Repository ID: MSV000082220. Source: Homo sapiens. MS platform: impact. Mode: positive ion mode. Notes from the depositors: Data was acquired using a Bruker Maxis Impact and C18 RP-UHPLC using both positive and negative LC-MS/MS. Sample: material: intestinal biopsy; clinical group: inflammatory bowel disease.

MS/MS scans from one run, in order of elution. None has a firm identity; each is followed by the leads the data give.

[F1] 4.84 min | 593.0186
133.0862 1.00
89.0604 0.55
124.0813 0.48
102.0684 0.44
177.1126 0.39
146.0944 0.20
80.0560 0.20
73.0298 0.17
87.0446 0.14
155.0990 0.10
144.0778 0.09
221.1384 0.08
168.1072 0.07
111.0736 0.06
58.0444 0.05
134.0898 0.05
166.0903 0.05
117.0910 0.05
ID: Fragments with one fitting formula: 89.0604 C4H9O2+, 87.0446 C4H7O2+. Commonly read as 89.0604 (polyethylene glycol unit), though other structures fit. No formula scored well. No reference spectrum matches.

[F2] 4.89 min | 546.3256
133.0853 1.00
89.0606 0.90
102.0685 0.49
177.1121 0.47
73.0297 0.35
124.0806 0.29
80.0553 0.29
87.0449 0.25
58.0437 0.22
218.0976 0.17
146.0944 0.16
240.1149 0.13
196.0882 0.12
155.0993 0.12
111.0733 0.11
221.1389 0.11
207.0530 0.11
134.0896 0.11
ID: Fragments with one fitting formula: 89.0606 C4H9O2+, 87.0449 C4H7O2+. Commonly read as 89.0606 (polyethylene glycol unit), though other structures fit. No formula scored well. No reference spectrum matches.

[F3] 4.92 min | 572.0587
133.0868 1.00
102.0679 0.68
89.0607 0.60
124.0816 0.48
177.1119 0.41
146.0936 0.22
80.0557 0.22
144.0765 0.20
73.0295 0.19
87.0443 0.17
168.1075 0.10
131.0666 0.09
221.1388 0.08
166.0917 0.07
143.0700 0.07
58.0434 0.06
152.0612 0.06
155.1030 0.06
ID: Fragments with one fitting formula: 144.0765 C5H10N3O2+, 133.0868 C6H13O3+, 89.0607 C4H9O2+, 87.0443 C4H7O2+, 73.0295 C3H5O2+. Commonly read as 133.0868 (polyethylene glycol unit), 89.0607 (polyethylene glycol unit), though other structures fit. No formula scored well. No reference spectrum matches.
